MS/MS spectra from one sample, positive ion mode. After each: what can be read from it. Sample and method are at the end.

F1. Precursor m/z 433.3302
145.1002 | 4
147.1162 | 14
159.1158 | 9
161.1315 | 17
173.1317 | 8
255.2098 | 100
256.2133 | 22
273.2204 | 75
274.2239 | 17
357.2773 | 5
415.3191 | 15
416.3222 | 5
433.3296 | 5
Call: [M+H]+ of C27H44O4; a weak lead is Barbourgenin, CC1C2C(CC3C4CCC5CC(O)CCC5(C)C4CCC32C)OC12CCC(CO)CO2 or something close to it. It comes off at 5.4 min.
Annotated peaks: 145.1002 = C11H13+; 147.1162 = C11H15+; 159.1158 = C12H15+; 161.1315 = C12H17+; 173.1317 = C13H17+; 255.2098 = C19H27+; 273.2204 = C19H29O+; 357.2773 = C24H37O2+ loss of C3H8O2; 415.3191 = C27H43O3+ loss of H2O; 433.3296 = C27H45O4+ precursor

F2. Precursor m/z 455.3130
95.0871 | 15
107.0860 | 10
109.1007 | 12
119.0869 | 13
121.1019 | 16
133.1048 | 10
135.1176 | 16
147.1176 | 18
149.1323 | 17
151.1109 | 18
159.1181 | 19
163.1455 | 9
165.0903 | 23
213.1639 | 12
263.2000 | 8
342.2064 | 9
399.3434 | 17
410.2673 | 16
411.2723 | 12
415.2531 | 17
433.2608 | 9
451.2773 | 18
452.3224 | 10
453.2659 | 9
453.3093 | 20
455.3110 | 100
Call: Likely formula C27H44O4 ([M+Na]+, ion C27H44NaO4+). This ion alone may not settle the call. It comes off at 5.3 min.
Annotated peaks: 107.0860 = C8H11+; 109.1007 = C8H13+; 119.0869 = C9H11+; 121.1019 = C9H13+; 135.1176 = C10H15+; 147.1176 = C11H15+; 149.1323 = C11H17+; 151.1109 = C10H15O+; 159.1181 = C12H15+; 165.0903 = C10H13O2+; 213.1639 = C16H21+

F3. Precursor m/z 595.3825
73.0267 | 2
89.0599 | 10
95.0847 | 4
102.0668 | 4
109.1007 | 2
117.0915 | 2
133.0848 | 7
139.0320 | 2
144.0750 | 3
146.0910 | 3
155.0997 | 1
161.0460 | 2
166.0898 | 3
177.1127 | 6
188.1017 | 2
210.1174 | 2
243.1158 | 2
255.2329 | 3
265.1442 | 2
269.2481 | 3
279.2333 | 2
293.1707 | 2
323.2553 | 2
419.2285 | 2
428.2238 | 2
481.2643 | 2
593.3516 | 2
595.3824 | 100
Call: Small ions: 144.0750 C5H10N3O2+, 89.0599 C4H9O2+, 73.0267 C3H5O2+. Commonly read as 89.0599 (polyethylene glycol unit), though other structures fit. It comes off at 5.5 min.

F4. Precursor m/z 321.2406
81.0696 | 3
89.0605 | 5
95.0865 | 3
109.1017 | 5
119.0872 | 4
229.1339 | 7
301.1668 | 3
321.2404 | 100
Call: Likely formula C18H34O3 ([M+Na]+, ion C18H34NaO3+). This scan alone may not settle the call. It comes off at 5.8 min.
Annotated peaks: 81.0696 = C6H9+; 95.0865 = C7H11+; 109.1017 = C8H13+; 321.2404 = C18H34NaO3+ precursor

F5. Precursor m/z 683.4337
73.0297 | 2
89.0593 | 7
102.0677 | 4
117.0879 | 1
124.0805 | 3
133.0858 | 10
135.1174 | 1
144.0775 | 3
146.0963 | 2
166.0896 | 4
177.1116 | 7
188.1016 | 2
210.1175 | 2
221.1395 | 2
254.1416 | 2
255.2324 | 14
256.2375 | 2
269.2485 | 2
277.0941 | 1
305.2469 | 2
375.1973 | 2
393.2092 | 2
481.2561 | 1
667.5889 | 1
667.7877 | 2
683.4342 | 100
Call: Tentative composition C35H64NaO11+. It comes off at 5.5 min.
Possible structures for C35H64O11 [M+Na]+ (probability): CCCCCCCCCc1ccccc1OCCOCCOCCOCCOCCOCCOCCOCCOCCOCCO 0.11; CCCCCCCCCc1ccc(OCCOCCOCCOCCOCCOCCOCCOCCOCCOCCO)cc1 0.09; CCCCCCCCCc1cccc(OCCCOCCOCCOCCOCCOCCOCCOCCOCCOCO)c1 0.04; something else 0.76
Annotated peaks: 73.0297 = C3H5O2+; 89.0593 = C4H9O2+; 133.0858 = C6H13O3+; 135.1174 = C10H15+; 177.1116 = C8H17O4+; 221.1395 = C10H21O5+; 255.2324 = C16H31O2+; 269.2485 = C17H33O2+; 277.0941 = C11H17O8+; 481.2561 = C20H42NaO11+; 683.4342 = C35H64NaO11+ precursor

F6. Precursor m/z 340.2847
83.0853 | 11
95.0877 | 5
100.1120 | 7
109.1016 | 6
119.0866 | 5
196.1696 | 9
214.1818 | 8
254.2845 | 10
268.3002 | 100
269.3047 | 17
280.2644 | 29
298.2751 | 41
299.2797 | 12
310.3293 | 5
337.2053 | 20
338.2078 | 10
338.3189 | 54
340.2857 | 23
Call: Tentative composition C20H38NO3+. It comes off at 5.7 min.
Possible structures for C20H37NO3 [M+H]+ (probability): 2-[[(Z)-octadec-9-enyl]amino]-2-oxoacetic acid, CCCCCCCCC=CCCCCCCCCNC(=O)C(=O)O 0.27; 2-acetamidooctadec-9-enoic acid, CCCCCCCCC=CCCCCCCC(NC(C)=O)C(=O)O 0.07; [(Z,2S,3R)-2-acetamidohexadec-9-en-3-yl] acetate, CCCCCCC=CCCCCCC(OC(C)=O)C(C)NC(C)=O 0.04; something else 0.62
Annotated peaks: 83.0853 = C6H11+; 100.1120 = C6H14N+; 109.1016 = C8H13+; 119.0866 = C9H11+; 196.1696 = C12H22NO+; 214.1818 = C12H24NO2+; 254.2845 = C17H36N+ loss of C3H2O3; 268.3002 = C18H38N+ loss of C2O3; 280.2644 = C18H34NO+ loss of C2H4O2; 298.2751 = C18H36NO2+ loss of C2H2O; 340.2857 = C20H38NO3+ precursor

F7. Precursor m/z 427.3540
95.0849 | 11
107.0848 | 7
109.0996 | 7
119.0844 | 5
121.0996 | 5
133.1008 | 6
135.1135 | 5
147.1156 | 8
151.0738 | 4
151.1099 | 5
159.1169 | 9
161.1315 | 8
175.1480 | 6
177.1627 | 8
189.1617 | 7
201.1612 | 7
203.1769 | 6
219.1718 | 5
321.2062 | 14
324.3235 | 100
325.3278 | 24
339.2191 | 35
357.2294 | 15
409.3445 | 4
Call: Tentative composition C29H47O2+. This scan alone may not settle the call. Some main peaks are unassigned, so the spectrum may be mixed. It comes off at 5.6 min.

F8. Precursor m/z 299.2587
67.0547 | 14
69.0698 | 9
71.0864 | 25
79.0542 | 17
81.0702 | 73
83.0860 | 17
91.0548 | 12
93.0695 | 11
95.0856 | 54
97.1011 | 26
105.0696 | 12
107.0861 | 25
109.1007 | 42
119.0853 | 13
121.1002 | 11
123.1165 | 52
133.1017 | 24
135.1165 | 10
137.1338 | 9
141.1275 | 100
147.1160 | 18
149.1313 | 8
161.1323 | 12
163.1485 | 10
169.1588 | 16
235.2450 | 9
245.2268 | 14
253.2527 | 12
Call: Tentatively 10-Oxooctadecanoic acid, CCCCCCCCC(=O)CCCCCCCCC(=O)O (C18H34O3, [M+H]+). Class: Fatty Acyls. It comes off at 5.7 min.
Possible structures for C18H34O3 [M+H]+ (probability): 10-Oxooctadecanoic acid, CCCCCCCCC(=O)CCCCCCCCC(=O)O 0.65; something else 0.35
Annotated peaks: 67.0547 = C5H7+; 69.0698 = C5H9+; 71.0864 = C5H11+; 79.0542 = C6H7+; 81.0702 = C6H9+; 83.0860 = C6H11+; 91.0548 = C7H7+; 93.0695 = C7H9+; 95.0856 = C7H11+; 97.1011 = C7H13+; 105.0696 = C8H9+; 107.0861 = C8H11+; 109.1007 = C8H13+; 119.0853 = C9H11+; 121.1002 = C9H13+; 123.1165 = C9H15+; 133.1017 = C10H13+; 135.1165 = C10H15+; 137.1338 = C10H17+; 141.1275 = C9H17O+; 147.1160 = C11H15+; 149.1313 = C11H17+; 161.1323 = C12H17+; 163.1485 = C12H19+; 169.1588 = C11H21O+; 245.2268 = C18H29+ loss of 3 H2O; 253.2527 = C17H33O+ loss of CH2O2

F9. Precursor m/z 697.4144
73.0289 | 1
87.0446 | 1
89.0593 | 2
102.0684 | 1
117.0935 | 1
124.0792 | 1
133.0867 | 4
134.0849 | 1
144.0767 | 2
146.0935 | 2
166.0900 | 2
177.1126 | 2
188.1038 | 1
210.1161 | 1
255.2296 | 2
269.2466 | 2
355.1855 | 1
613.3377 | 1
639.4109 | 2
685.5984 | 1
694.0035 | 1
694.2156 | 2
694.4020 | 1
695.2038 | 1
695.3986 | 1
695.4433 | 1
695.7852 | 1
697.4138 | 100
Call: Small ions: 89.0593 C4H9O2+, 87.0446 C4H7O2+, 73.0289 C3H5O2+. Commonly read as 89.0593 (polyethylene glycol unit), though other structures fit. It comes off at 5.5 min.

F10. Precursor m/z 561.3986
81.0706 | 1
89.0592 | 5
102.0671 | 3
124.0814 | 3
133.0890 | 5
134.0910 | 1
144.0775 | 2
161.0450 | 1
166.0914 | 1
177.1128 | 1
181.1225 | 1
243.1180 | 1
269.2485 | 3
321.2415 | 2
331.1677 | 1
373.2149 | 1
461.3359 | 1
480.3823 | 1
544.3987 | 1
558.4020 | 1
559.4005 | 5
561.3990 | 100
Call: Tentative composition C28H58NaO9+. It comes off at 5.7 min.

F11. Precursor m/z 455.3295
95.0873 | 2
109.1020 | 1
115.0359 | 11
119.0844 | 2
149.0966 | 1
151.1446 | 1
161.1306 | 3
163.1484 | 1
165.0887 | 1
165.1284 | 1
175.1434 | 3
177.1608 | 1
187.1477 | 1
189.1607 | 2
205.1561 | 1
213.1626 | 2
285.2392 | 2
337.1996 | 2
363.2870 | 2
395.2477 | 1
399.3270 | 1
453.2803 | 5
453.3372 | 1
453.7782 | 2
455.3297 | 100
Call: Likely formula C24H48O6 ([M+Na]+, ion C24H48NaO6+). This scan alone may not settle the call. It comes off at 5.6 min.
Annotated peaks: 109.1020 = C8H13+; 115.0359 = C3H8NaO3+; 149.0966 = C10H13O+; 163.1484 = C12H19+; 165.0887 = C8H14NaO2+; 165.1284 = C11H17O+; 187.1477 = C14H19+; 285.2392 = C17H33O3+; 455.3297 = C24H48NaO6+ precursor

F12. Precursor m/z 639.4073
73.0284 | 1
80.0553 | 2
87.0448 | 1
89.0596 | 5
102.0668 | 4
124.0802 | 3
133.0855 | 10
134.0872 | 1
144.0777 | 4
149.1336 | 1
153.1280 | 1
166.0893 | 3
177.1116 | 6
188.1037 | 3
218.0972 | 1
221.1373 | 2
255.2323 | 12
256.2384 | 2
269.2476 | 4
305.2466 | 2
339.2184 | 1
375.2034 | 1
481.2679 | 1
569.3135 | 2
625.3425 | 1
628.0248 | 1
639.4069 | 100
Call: Tentatively Nonoxynol-9, CCCCCCCCCc1ccc(OCCOCCOCCOCCOCCOCCOCCOCCOCCO)cc1 (C33H60O10, [M+Na]+). It comes off at 5.5 min.
Annotated peaks: 73.0284 = C3H5O2+; 87.0448 = C4H7O2+; 89.0596 = C4H9O2+; 133.0855 = C6H13O3+; 149.1336 = C11H17+; 153.1280 = C10H17O+; 177.1116 = C8H17O4+; 221.1373 = C10H21O5+; 255.2323 = C16H31O2+; 269.2476 = C17H33O2+; 339.2184 = C19H31O5+; 375.2034 = C18H31O8+; 639.4069 = C33H60NaO10+ precursor

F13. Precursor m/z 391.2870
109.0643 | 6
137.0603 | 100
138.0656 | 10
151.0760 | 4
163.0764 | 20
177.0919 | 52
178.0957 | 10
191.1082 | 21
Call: Likely formula C24H38O4 ([M+H]+, ion C24H39O4+). It comes off at 5.7 min.
Possible structures for C24H38O4 [M+H]+ (probability): Cc1cc(O)cc2c1OC(C)(CCCC(C)CCCC(C)CCC(=O)O)CC2 (in silico) 0.10; something else 0.90
Annotated peaks: 109.0643 = C7H9O+; 137.0603 = C8H9O2+; 151.0760 = C9H11O2+; 163.0764 = C10H11O2+; 177.0919 = C11H13O2+; 191.1082 = C12H15O2+

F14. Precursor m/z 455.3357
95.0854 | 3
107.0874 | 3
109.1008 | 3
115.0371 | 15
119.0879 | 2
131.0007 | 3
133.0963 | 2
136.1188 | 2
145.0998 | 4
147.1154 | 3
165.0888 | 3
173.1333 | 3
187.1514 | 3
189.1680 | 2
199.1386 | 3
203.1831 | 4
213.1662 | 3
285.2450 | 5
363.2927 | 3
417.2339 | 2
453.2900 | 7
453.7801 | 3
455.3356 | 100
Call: Ion formula C24H48NaO6+; adduct and structure open. This scan alone may not settle the call. It comes off at 5.7 min.

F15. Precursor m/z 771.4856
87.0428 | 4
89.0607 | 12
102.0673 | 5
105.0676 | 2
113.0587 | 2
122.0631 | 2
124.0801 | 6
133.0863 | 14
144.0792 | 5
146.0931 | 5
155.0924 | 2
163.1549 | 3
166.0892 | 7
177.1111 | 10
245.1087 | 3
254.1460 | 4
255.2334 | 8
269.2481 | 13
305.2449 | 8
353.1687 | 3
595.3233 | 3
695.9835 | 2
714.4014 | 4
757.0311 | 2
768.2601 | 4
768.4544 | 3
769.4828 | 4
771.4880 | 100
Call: Small ions: 163.1549 C6H19N4O+, 89.0607 C4H9O2+, 87.0428 C4H7O2+. Commonly read as 89.0607 (polyethylene glycol unit), though other structures fit. It comes off at 5.5 min.

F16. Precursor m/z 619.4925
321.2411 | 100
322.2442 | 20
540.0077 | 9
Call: Tentative composition C36H68NaO6+. This scan alone may not settle the call. It comes off at 5.7 min.

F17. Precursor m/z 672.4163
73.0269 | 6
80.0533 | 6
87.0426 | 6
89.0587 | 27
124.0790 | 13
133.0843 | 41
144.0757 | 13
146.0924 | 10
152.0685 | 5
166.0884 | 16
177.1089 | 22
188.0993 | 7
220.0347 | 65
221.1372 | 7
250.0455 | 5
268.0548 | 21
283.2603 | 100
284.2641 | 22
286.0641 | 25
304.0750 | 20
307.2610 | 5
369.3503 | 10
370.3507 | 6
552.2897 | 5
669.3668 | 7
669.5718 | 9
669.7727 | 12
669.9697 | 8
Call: Small ions: 89.0587 C4H9O2+, 87.0426 C4H7O2+, 73.0269 C3H5O2+. Commonly read as 89.0587 (polyethylene glycol unit), though other structures fit. It comes off at 5.8 min.

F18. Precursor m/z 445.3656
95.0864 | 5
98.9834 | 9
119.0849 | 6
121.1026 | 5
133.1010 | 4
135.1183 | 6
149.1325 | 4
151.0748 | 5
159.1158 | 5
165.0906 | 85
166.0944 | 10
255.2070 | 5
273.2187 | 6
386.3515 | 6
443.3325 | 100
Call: Likely formula C29H48O3 ([M+H]+, ion C29H49O3+). It comes off at 5.8 min.

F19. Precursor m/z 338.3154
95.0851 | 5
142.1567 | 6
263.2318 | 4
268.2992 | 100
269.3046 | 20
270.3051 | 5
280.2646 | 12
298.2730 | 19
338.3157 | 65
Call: Tentative formulas, best first: C20H40N3O+, score 0.42. It comes off at 5.8 min.
